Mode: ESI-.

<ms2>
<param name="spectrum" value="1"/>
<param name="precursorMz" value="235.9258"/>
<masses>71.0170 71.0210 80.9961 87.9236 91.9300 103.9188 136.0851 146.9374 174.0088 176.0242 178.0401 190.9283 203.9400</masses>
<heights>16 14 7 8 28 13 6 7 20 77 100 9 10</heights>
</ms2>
Reads as inorganic or metal-containing ion. RT 22.5 min. Collision energy 21.5.

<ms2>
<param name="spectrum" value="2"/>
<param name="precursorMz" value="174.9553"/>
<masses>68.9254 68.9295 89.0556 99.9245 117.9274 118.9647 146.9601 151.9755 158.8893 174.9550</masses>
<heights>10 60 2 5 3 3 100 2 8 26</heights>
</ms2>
Reads as inorganic or metal-containing ion. RT 22.5 min. Collision energy 21.5.

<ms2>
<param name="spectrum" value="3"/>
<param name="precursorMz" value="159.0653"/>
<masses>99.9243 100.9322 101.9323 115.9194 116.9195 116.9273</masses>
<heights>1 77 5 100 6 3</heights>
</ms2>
Reads as inorganic or metal-containing ion. The spectrum may be mixed. RT 22.5 min. Collision energy 21.5.

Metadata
Organism or sample type: Solanum lycopersicum
Mass spectrometer: Thermo Q Exactive Plus Orbitrap
Extract: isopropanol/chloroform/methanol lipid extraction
Method: C30 reversed phase, negative mode
Material: roots
Strain: Moneymaker
Treatment: hypoxia (48 h waterlogging)
Run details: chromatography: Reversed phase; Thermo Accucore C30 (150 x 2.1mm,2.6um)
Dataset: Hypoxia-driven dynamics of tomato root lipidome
